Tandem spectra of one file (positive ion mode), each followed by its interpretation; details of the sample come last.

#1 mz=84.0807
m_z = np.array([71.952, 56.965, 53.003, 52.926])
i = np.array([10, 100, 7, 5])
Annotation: The ion is C5H10N+. A better scan would help confirm this. Some main peaks are unassigned, so the spectrum may be mixed. RT = 192 s

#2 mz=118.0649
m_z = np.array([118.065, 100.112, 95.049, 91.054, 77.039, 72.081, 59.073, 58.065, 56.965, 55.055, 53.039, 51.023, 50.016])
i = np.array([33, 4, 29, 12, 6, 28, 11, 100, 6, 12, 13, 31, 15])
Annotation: The ion is C8H8N+. RT = 193 s

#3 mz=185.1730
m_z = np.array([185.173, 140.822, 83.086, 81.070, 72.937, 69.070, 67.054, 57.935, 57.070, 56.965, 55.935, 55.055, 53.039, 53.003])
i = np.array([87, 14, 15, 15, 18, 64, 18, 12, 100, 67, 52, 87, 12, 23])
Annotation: Best ion formula, uncertain: C11H22NO+. The selected precursor is its M+1 isotope peak. RT = 193 s

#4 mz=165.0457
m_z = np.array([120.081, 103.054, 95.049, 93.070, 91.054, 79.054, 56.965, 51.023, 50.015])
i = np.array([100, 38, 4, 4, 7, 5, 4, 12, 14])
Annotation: Fragments with one fitting formula: 103.054 C8H7+, 91.054 C7H7+, 51.023 C4H3+. RT = 193 s

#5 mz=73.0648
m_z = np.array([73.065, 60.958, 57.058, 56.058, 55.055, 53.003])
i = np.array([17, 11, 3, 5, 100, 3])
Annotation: C4H9O+; most likely C4H8O as [M+H]+. No structure assigned. RT = 193 s.
Ranked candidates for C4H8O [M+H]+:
  Tetrahydrofuran, C1CCOC1, p=0.34
  Butanone, CCC(C)=O, p=0.08
  2-methylpropanal, CC(C)C=O, p=0.06
  Cyclobutanol, OC1CCC1, p=0.03
  something else, p=0.49

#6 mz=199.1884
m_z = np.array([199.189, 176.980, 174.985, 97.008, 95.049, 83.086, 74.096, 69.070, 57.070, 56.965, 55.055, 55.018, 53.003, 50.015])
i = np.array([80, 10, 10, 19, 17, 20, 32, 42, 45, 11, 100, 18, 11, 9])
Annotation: Fragments with one fitting formula: 74.096 C4H12N+. RT = 195 s

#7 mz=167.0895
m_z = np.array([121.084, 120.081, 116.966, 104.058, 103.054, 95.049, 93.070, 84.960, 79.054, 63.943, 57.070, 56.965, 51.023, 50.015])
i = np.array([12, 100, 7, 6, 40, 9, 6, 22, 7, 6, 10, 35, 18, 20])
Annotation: [M+H]+ of C9H11NO2, probably Phenylalanine, NC(Cc1ccccc1)C(=O)O. The selected precursor is its M+1 isotope peak. RT = 195 s

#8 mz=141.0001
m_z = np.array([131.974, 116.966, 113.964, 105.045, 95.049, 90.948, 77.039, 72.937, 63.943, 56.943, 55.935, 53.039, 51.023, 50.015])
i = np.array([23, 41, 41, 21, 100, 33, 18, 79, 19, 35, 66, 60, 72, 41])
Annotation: Peaks explained: 77.039 C6H5+, 53.039 C4H5+, 51.023 C4H3+. The ion is C6H5O2S+. Some main peaks are unassigned, so the spectrum may be mixed. RT = 195 s

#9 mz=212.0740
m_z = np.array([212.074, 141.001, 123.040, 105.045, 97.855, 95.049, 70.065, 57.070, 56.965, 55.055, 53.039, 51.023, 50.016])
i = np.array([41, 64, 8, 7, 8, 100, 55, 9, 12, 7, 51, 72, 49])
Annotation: Best ion formula, uncertain: C10H14NO2S+. RT = 196 s.
Ranked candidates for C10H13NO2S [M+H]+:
  1-(benzenesulfonyl)pyrrolidine, O=S(=O)(c1ccccc1)N1CCCC1, p=0.44
  something else, p=0.56

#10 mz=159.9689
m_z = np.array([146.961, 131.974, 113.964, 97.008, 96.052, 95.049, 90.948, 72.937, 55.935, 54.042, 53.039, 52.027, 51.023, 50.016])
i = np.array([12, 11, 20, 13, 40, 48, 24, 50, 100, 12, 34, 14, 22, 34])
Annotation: Likely iron adduct ion: FeC3H6NO3+. RT = 196 s

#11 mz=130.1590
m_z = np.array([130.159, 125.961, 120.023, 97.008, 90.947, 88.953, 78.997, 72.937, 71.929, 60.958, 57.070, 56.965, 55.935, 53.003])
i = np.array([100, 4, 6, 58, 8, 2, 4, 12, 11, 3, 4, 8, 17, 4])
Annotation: Best ion formula, uncertain: C8H20N+. The call may need more than this one scan. RT = 197 s

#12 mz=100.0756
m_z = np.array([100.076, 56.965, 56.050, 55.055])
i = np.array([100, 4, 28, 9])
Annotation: Fragments: 56.050 C3H6N+, 55.055 C4H7+. C5H10NO+; most likely C5H9NO as [M+H]+. No structure assigned. RT = 197 s.
Ranked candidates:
  5-aminopentanoate, NCCCCC(=O)O as [M+H-H2O]+, p=0.09
  CN1CC1C1CO1 as [M+H]+ (in silico), p=0.06
  something else, p=0.85

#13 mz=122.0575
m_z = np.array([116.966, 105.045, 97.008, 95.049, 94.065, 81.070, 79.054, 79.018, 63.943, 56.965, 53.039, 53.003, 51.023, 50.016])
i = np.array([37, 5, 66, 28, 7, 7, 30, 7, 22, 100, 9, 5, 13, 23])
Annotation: The ion is C5H9NNaO+. Another ion of the same compound would help confirm this. Some main peaks are unassigned, so the spectrum may be mixed. RT = 197 s

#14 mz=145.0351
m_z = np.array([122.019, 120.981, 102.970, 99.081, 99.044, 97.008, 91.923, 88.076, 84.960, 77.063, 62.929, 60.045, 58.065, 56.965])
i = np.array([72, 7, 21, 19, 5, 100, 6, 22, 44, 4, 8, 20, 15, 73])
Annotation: Not annotated. RT = 199 s

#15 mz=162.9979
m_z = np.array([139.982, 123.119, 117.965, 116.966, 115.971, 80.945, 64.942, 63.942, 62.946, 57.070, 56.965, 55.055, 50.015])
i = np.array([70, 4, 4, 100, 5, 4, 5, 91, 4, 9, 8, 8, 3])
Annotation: Reads as inorganic or metal-containing ion. RT = 199 s

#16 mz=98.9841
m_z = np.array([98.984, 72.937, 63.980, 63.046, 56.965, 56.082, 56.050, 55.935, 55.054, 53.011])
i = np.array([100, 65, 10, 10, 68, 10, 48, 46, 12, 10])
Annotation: Reads as inorganic or metal-containing ion. RT = 200 s

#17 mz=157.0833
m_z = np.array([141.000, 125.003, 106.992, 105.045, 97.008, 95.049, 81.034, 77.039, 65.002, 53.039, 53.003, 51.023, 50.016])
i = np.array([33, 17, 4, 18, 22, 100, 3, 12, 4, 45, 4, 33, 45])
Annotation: Best ion formula, uncertain: C6H14NaO3+. The call may need more than this one scan. RT = 200 s

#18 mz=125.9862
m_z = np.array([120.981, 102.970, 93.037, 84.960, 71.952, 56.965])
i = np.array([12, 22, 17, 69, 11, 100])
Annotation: Reads as inorganic or metal-containing ion. RT = 200 s

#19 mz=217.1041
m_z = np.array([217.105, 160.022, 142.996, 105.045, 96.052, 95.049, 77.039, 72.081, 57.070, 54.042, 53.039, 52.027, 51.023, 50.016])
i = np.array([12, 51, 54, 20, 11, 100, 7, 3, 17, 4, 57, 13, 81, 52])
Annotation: Best ion formula, uncertain: C8H18NaO5+. Another ion of the same compound would help confirm this. RT = 200 s

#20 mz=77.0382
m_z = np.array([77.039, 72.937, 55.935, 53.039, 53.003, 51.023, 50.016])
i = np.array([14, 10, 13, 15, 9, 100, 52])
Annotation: Best ion formula, uncertain: C6H5+. RT = 201 s

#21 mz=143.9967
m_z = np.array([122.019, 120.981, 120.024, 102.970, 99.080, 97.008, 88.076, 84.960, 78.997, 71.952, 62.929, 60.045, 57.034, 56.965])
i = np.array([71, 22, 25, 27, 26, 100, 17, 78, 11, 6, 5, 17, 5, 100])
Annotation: No annotation. RT = 201 s

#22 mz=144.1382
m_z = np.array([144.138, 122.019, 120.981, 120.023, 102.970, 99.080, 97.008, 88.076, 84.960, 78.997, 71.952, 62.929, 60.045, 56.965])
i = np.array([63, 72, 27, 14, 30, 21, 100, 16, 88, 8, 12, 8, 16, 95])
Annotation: Best ion formula, uncertain: C8H18NO+. The call may need more than this one scan. Some main peaks are unassigned, so the spectrum may be mixed. RT = 201 s

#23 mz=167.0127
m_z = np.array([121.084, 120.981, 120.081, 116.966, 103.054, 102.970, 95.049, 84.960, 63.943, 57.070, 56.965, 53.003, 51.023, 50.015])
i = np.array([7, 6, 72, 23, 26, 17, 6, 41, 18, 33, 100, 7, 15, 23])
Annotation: Reads as inorganic or metal-containing ion. A better scan would help confirm this. RT = 201 s

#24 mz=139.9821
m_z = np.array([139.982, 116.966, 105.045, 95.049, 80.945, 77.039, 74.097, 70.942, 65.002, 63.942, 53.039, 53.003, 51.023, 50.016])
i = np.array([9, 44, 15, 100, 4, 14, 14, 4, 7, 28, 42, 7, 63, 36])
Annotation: Not annotated. RT = 202 s

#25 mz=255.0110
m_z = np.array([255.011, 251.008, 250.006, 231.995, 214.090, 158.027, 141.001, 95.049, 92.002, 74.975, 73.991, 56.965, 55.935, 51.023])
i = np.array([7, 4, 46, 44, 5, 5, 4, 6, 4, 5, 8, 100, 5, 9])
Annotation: Fragments with one fitting formula: 51.023 C4H3+. RT = 202 s

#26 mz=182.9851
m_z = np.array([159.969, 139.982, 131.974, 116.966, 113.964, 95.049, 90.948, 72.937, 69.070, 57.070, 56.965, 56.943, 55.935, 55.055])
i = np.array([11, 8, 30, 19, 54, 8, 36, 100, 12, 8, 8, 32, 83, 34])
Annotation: Reads as inorganic or metal-containing ion. RT = 202 s

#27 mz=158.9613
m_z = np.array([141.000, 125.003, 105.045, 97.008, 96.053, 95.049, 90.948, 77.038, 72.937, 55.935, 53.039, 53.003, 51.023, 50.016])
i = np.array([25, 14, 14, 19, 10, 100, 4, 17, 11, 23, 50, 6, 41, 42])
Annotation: Likely iron adduct ion: FeC3H5NO3+. A better scan would help confirm this. RT = 203 s

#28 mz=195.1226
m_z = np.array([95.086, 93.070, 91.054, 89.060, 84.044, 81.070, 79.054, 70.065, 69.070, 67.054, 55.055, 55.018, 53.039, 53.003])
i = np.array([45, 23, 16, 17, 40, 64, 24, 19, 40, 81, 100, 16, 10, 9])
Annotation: Fragments with one fitting formula: 89.060 C4H9O2+, 84.044 C4H6NO+, 70.065 C4H8N+. RT = 203 s

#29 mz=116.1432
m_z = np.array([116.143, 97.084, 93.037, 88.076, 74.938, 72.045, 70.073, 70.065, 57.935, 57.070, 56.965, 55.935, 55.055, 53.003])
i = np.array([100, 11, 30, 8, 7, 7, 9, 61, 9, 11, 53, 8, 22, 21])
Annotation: Losses from the precursor: C3H9N to 57.070. Fragments with one fitting formula: 57.070 C4H9+. RT = 203 s

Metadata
Species: Homo sapiens
MS platform: Q Exactive
Clinical group: first episode psychosis
Material: plasma
Study: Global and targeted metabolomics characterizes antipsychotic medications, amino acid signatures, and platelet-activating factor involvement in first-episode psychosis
